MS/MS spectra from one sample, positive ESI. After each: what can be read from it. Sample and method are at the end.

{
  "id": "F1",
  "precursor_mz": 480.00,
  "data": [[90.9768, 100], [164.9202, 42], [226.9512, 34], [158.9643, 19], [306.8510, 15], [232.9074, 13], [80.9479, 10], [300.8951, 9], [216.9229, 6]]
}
Reads as inorganic or metal-containing ion. (p = 0.80). RT 0.7 min.

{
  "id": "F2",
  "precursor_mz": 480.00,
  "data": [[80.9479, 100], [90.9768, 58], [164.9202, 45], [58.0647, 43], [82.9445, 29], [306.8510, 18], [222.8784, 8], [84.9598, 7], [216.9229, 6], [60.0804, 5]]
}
Reads as inorganic or metal-containing ion. (p = 0.80). RT 0.7 min.

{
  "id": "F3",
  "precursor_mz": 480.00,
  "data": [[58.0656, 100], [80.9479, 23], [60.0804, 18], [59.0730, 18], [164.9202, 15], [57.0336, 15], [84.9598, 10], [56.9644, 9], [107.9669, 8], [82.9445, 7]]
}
Reads as inorganic or metal-containing ion. This scan alone may not settle the call. (p = 0.78). RT 0.8 min.

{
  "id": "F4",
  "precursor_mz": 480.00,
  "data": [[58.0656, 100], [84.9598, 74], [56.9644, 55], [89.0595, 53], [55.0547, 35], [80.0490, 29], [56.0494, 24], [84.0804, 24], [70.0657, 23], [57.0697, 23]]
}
Reads as inorganic or metal-containing ion. This scan alone may not settle the call. (p = 0.78). RT 0.8 min.

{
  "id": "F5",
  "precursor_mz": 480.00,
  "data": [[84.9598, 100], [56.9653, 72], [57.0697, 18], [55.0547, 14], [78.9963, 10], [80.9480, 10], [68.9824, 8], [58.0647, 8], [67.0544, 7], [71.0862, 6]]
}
Reads as inorganic or metal-containing ion. This scan alone may not settle the call. (p = 0.78). RT 0.9 min.

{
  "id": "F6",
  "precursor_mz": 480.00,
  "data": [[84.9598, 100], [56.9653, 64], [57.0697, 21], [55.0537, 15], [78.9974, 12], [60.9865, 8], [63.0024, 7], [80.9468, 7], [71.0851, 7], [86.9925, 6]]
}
Low-mass fragments fit 71.0851 C5H11+, 57.0697 C4H9+. RT 1.0 min.

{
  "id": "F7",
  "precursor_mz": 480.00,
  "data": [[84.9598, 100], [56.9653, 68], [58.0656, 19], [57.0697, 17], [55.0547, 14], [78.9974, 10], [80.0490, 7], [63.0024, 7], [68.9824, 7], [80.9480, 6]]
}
Reads as inorganic or metal-containing ion. This scan alone may not settle the call. (p = 0.78). RT 0.9 min.

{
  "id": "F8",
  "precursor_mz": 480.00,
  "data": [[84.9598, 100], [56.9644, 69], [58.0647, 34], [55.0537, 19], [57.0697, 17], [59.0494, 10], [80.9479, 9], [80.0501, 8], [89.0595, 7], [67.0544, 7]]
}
Reads as inorganic or metal-containing ion. This scan alone may not settle the call. (p = 0.78). RT 0.9 min.

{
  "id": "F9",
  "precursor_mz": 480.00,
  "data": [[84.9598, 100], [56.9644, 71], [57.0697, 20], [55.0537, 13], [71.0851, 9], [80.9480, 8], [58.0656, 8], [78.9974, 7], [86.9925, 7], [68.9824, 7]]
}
Reads as inorganic or metal-containing ion. This scan alone may not settle the call. (p = 0.78). RT 0.9 min.

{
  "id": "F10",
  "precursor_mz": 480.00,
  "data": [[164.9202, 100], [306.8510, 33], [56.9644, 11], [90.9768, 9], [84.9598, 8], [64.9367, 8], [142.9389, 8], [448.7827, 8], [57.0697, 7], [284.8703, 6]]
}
Reads as inorganic or metal-containing ion. (p = 0.80). RT 0.7 min.

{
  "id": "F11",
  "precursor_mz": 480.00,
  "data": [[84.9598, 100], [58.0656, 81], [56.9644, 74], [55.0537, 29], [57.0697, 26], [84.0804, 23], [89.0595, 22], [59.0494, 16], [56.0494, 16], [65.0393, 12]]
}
Reads as inorganic or metal-containing ion. This scan alone may not settle the call. (p = 0.78). RT 0.8 min.

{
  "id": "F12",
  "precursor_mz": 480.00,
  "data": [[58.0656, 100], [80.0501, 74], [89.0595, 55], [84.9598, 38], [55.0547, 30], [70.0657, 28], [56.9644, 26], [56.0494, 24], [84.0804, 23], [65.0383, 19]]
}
Reads as inorganic or metal-containing ion. This scan alone may not settle the call. (p = 0.78). RT 0.8 min.

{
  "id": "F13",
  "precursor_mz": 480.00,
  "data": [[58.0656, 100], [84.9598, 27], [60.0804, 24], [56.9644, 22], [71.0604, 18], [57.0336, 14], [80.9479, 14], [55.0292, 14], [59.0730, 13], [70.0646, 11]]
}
Reads as inorganic or metal-containing ion. This scan alone may not settle the call. (p = 0.78). RT 0.8 min.

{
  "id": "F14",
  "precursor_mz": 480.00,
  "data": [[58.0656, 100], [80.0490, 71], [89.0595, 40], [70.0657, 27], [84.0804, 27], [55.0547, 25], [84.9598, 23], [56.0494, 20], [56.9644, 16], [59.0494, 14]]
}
Reads as inorganic or metal-containing ion. This scan alone may not settle the call. (p = 0.78). RT 0.8 min.

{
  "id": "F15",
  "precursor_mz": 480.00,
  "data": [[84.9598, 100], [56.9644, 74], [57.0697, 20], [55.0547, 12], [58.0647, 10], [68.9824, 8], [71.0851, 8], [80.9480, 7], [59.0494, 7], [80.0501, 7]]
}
Reads as inorganic or metal-containing ion. This scan alone may not settle the call. (p = 0.78). RT 0.9 min.

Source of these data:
Species named by the depositors: Water
Method: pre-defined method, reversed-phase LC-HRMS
Material: river water passive sampler extract
Repository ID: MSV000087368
